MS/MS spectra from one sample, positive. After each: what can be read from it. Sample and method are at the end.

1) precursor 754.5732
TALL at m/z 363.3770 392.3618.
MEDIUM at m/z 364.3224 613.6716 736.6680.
Ion formula C43H81NO7P+; adduct and structure open. This scan alone may not settle the call. RT = 3560 s

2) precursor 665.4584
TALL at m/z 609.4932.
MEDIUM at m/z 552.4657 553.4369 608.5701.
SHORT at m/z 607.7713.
Tentative composition C42H64O4P+. What was isolated is the M+2 isotope of that ion. RT = 3525 s

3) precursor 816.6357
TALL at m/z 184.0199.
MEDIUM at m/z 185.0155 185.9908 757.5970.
Tentative composition C46H89NO8P+. What was isolated is the M+2 isotope of that ion. RT = 3534 s

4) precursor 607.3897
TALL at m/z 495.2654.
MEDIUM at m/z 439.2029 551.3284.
Ion C38H56O4P+, likely [M+H]+ of C38H55O4P; structure open. Confidence 0.88. RT = 3539 s.
Peak assignments: 439.2029 C26H32O4P+; 495.2654 C30H40O4P+; 551.3284 C34H48O4P+ (loss of C4H8)
Structure candidates for C38H55O4P [M+H]+, most likely first: CC(C)(C)c1ccc(OP(=O)(Oc2ccc(C(C)(C)C)cc2C(C)(C)C)Oc2ccc(C(C)(C)C)cc2C(C)(C)C)cc1 (in silico), p=16%; (2-tert-butylphenyl) bis(2,4-ditert-butylphenyl) phosphate, CC(C)(C)c1ccc(OP(=O)(Oc2ccccc2C(C)(C)C)Oc2ccc(C(C)(C)C)cc2C(C)(C)C)c(C(C)(C)C)c1, p=4%; not listed, p=80%

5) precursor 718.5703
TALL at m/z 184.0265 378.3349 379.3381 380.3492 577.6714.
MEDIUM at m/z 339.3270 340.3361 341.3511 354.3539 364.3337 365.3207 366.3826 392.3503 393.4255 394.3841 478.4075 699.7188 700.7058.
Tentative composition C40H81NO7P+. This scan alone may not settle the call. RT = 3548 s

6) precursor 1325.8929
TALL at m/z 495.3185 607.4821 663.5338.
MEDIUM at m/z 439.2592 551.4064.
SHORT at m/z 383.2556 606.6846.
Tentative composition C84H127O8P2+. Another ion of the same compound would help confirm this. Much of the strong signal is not assigned to this ion. RT = 3538 s

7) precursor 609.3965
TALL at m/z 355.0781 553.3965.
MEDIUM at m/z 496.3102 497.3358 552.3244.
Tentative composition C38H56O4P+. What was isolated is the M+2 isotope of that ion. RT = 3538 s

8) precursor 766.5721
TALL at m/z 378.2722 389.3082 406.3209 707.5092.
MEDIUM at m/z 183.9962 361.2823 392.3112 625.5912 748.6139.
Tentative composition C44H81NO7P+. RT = 3544 s

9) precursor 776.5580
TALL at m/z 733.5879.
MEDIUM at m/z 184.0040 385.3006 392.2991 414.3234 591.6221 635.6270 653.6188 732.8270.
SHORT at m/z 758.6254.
Tentative composition C45H79NO7P+. RT = 3562 s

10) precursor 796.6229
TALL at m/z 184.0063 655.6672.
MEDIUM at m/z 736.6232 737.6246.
Tentative composition C46H87NO7P+. This scan alone may not settle the call. RT = 3532 s

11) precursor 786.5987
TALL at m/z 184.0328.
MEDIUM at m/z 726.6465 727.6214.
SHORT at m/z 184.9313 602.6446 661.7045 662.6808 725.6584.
Tentative composition C44H85NO8P+. This scan alone may not settle the call. RT = 3541 s

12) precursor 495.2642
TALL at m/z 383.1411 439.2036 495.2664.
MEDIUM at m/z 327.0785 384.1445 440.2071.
Tentatively tris(4-tert-butylphenyl) phosphate, CC(C)(C)c1ccc(OP(=O)(Oc2ccc(C(C)(C)C)cc2)Oc2ccc(C(C)(C)C)cc2)cc1 (C30H39O4P, [M+H]+). Confidence 0.54. RT = 3532 s.
Peak assignments: 327.0785 C18H16O4P+; 383.1411 C22H24O4P+; 439.2036 C26H32O4P+ (loss of C4H8); 495.2664 precursor
Structure candidates for C30H39O4P [M+H]+, most likely first: tris(4-tert-butylphenyl) phosphate, CC(C)(C)c1ccc(OP(=O)(Oc2ccc(C(C)(C)C)cc2)Oc2ccc(C(C)(C)C)cc2)cc1, p=54%; Tris(tert-butylphenyl) phosphate, CC(C)(C)c1ccccc1OP(=O)(Oc1ccccc1C(C)(C)C)Oc1ccccc1C(C)(C)C, p=9%; tris[4-(2-methylpropyl)phenyl] phosphate, CC(C)Cc1ccc(OP(=O)(Oc2ccc(CC(C)C)cc2)Oc2ccc(CC(C)C)cc2)cc1, p=6%; not listed, p=31%

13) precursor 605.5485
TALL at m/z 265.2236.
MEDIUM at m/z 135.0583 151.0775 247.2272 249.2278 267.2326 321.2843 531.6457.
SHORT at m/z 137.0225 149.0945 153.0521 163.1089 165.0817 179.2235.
Ion formula C39H73O4+; adduct and structure open. This scan alone may not settle the call. Much of the strong signal is not assigned to this ion. RT = 3536 s

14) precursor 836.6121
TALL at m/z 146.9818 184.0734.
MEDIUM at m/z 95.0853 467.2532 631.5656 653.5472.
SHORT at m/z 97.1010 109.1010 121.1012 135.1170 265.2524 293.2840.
Ion C46H88NNaO8P+, likely [M+Na]+ of C46H88NO8P; structure open. Likely class: Glycerophospholipids. This scan alone may not settle the call. Confidence 0.82. RT = 3549 s.
Peak assignments: 95.0853 C7H11+; 109.1010 C8H13+; 121.1012 C9H13+; 135.1170 C10H15+; 146.9818 C2H5NaO4P+; 467.2532 C23H41NaO6P+

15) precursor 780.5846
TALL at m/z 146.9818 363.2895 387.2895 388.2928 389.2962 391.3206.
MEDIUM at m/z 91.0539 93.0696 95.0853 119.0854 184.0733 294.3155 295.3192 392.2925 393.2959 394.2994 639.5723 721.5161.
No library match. No confident formula. Small ions: 119.0854 C9H11+, 95.0853 C7H11+, 93.0696 C7H9+, 91.0539 C7H7+. RT = 3565 s

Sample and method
Organism: Homo sapiens
Instrument: LTQ Orbitrap Velos
This injection: treatment: MERS-CoV delta35 mutant infection; time: 7 hours; material: Calu-3 2B4 cells; method: lipidomics, positive mode
Project: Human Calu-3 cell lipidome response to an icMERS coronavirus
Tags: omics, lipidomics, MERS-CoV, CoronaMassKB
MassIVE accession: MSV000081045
